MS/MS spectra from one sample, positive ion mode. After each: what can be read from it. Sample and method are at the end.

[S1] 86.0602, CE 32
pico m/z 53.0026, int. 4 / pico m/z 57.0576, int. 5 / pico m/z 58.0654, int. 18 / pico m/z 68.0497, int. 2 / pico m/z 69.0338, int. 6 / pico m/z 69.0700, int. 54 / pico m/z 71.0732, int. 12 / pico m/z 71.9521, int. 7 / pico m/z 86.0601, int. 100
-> Ion formula C4H8NO+; adduct and structure open. Possibly formed in the source. The spectrum may be mixed. Retention time: 7.2 min.

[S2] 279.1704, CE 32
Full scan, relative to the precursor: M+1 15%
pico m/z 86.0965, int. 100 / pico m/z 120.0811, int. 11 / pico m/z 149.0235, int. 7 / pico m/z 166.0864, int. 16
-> Tentatively H-Leu-Phe-OH, CC(C)CC(N)C(=O)NC(Cc1ccccc1)C(=O)O or a related isomer (C15H22N2O3, [M+H]+). Class: Carboxylic acids and derivatives. Retention time: 7.2 min.
Assigned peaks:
86.0965 = C5H12N+
120.0811 = C8H10N+
149.0235 = C8H5O3+
166.0864 = C9H12NO2+
Candidates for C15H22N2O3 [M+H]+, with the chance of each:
H-Leu-Phe-OH, CC(C)CC(N)C(=O)NC(Cc1ccccc1)C(=O)O: 0.52
H-Ile-Phe, CCC(C)C(N)C(=O)NC(Cc1ccccc1)C(=O)O: 0.06
something else: 0.42

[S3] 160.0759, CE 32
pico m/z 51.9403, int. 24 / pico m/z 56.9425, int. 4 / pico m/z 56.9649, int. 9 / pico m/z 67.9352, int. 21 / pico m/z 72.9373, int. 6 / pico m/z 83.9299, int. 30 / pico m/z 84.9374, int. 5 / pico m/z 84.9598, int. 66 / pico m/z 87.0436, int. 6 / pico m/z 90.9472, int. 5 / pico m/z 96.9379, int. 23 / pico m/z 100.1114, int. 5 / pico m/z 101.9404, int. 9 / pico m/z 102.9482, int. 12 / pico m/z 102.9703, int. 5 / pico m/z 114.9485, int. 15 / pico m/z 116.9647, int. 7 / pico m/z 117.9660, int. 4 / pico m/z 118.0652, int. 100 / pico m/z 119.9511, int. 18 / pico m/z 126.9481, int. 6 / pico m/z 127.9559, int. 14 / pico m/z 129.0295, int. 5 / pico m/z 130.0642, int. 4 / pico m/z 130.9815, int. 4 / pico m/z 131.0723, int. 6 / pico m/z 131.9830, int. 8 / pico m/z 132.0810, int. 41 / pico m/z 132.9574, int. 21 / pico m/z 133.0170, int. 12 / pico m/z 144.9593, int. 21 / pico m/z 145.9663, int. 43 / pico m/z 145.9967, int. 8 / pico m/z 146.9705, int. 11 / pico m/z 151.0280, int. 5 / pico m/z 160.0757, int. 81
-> Ion formula C10H10NO+; adduct and structure open. Possibly formed in the source. Much of the strong signal is not assigned to this ion. The spectrum may be mixed. Retention time: 7.2 min.

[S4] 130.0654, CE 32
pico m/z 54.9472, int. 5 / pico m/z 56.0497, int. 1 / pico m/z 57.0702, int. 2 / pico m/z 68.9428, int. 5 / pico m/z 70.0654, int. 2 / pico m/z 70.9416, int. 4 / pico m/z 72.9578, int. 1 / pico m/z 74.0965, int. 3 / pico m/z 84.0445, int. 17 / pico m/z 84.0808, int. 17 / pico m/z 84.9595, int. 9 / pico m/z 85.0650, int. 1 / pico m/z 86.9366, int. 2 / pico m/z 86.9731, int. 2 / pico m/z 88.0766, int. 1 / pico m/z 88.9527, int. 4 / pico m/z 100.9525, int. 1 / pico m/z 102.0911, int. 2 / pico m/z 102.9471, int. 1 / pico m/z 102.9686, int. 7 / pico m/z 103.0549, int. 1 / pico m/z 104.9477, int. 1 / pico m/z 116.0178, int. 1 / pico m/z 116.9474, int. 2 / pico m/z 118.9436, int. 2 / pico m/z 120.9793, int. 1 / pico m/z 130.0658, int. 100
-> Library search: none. Formula: undetermined. Small ions: 103.0549 C8H7+. The spectrum may be mixed. Retention time: 7.2 min.

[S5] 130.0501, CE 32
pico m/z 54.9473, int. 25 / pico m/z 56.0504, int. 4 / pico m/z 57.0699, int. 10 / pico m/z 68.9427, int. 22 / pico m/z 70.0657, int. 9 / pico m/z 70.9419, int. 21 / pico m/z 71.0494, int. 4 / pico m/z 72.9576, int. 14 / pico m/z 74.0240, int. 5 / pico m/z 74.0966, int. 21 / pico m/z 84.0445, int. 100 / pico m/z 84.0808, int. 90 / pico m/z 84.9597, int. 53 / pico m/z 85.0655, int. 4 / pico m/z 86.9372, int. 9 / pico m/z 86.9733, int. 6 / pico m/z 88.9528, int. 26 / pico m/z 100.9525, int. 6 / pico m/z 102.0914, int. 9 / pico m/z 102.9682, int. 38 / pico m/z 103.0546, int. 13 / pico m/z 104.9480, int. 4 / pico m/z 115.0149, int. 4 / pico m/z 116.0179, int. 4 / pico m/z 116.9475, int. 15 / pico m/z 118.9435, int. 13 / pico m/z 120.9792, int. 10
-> Tentatively glutamic acid, NC(CCC(=O)O)C(=O)O (C5H9NO4, [M+H-H2O]+). The spectrum may be mixed. Retention time: 7.2 min.

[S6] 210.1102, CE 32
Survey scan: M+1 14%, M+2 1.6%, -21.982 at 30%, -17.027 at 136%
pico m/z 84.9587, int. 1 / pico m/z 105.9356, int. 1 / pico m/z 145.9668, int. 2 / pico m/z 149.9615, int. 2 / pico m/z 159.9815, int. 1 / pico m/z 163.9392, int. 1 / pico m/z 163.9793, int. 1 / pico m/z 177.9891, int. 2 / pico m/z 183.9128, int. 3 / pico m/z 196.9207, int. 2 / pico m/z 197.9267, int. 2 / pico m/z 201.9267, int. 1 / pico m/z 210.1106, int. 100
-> Ion formula probably C9H17NNaO3+. Another ion of the same compound would help confirm this. Retention time: 7.2 min.

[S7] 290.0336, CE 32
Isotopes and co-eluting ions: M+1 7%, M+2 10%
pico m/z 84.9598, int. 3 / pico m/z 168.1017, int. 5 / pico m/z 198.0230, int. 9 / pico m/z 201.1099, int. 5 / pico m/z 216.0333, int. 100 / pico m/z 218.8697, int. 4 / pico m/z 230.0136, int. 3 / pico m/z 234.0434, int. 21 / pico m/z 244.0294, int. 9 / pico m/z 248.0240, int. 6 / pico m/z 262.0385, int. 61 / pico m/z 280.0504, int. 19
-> Reads as calcium adduct ion (CaC12H12NO5+). Retention time: 7.2 min.

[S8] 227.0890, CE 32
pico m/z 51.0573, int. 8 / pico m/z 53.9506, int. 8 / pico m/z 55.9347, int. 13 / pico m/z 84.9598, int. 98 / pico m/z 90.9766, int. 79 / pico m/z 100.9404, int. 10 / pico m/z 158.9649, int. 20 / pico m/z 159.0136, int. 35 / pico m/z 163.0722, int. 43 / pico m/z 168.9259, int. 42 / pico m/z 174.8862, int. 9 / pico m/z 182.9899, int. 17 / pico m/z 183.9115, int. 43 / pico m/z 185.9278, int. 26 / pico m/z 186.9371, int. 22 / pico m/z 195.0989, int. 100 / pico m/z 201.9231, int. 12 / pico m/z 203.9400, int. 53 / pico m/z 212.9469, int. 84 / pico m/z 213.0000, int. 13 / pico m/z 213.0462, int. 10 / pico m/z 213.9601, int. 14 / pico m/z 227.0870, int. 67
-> Reads as inorganic or metal-containing ion. This scan alone may not settle the call. The spectrum may be mixed. Retention time: 7.2 min.

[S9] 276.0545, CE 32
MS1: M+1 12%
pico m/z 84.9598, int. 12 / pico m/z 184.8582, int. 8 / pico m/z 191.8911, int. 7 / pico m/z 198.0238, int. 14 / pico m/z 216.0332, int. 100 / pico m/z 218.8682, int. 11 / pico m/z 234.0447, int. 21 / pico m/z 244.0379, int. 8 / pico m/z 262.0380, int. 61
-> Reads as metal adduct ion. Retention time: 7.2 min.

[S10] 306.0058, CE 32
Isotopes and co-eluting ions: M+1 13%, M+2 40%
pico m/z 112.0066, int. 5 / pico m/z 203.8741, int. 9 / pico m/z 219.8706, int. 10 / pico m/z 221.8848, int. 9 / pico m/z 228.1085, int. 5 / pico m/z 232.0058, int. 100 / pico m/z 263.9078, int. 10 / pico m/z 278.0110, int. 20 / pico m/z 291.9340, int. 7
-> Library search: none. Formula: undetermined. Losses from the precursor: CO to 278.0110, C2H2O3 to 232.0058. Retention time: 7.3 min.

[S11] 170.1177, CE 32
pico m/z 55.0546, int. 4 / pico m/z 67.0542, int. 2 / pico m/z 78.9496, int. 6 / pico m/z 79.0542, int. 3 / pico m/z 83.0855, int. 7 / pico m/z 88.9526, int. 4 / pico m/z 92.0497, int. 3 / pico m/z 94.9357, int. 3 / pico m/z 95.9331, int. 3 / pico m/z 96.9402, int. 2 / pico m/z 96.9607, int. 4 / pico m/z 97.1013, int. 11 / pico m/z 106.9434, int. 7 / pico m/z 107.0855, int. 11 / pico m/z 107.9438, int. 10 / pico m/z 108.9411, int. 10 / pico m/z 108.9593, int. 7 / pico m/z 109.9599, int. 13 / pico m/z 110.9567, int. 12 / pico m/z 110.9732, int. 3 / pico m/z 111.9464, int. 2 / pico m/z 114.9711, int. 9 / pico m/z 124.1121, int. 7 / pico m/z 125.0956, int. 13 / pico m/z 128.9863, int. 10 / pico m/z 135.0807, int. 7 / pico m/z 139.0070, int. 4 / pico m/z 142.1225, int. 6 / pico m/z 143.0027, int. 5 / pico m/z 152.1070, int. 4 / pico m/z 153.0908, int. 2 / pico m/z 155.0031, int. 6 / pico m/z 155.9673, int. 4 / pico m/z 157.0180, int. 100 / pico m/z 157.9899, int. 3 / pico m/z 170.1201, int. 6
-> Ion formula probably C9H16NO2+. Much of the strong signal is not assigned to this ion. The spectrum may be mixed. Retention time: 7.3 min.

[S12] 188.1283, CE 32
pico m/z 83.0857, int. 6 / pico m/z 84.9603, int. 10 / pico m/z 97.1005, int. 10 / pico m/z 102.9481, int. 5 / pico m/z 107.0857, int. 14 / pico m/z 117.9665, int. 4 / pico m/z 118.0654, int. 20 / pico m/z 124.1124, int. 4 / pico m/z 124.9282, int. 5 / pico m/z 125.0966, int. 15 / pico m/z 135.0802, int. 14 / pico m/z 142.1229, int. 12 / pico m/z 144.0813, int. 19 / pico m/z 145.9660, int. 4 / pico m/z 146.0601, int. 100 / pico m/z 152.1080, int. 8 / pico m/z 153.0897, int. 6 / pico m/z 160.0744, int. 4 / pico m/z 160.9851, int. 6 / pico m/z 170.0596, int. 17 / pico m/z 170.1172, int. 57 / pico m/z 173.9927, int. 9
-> Ion formula probably C9H18NO3+. This scan alone may not settle the call. The spectrum may be mixed. Retention time: 7.3 min.

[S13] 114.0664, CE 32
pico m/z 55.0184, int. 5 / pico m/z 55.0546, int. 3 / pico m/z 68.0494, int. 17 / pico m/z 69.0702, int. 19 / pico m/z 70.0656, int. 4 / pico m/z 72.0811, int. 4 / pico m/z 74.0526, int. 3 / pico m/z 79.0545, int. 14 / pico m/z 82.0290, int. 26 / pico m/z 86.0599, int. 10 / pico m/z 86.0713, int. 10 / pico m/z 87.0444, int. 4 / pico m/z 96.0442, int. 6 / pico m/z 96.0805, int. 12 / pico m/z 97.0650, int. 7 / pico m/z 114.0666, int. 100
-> Ion formula C4H8N3O+; adduct and structure open. The spectrum may be mixed. Retention time: 7.3 min.

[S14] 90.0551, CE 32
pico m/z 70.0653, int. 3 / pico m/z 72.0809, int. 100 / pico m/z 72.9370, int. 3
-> Ion formula probably C3H8NO2+. Much of the strong signal is not assigned to this ion. The spectrum may be mixed. Retention time: 7.3 min.

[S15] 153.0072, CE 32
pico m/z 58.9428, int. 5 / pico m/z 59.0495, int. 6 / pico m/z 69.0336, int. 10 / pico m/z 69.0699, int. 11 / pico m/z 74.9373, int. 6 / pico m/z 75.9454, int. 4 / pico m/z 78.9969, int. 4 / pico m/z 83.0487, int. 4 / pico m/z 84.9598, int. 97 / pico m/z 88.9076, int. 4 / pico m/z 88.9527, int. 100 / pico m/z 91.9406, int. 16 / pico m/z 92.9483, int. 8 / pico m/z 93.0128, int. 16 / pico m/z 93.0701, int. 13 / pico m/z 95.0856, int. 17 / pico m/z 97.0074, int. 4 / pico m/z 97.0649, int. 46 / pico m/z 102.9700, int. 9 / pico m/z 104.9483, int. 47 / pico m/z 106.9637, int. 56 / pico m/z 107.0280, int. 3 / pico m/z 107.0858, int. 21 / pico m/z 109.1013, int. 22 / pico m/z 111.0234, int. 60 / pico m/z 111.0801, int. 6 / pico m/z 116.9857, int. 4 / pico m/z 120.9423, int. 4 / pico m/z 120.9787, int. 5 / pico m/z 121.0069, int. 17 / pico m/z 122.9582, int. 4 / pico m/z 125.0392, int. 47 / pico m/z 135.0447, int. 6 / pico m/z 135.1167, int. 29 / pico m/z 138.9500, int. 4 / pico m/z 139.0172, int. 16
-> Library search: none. Formula: undetermined. The spectrum may be mixed. Retention time: 7.3 min.

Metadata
Species: Homo sapiens
Acquired on: Thermo Q Exactive HF-X Orbitrap
Preparation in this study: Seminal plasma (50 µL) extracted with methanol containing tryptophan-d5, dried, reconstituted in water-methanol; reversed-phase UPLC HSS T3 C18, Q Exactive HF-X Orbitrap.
Run type: standard
Material: NIST SRM 1950 blood plasma
Run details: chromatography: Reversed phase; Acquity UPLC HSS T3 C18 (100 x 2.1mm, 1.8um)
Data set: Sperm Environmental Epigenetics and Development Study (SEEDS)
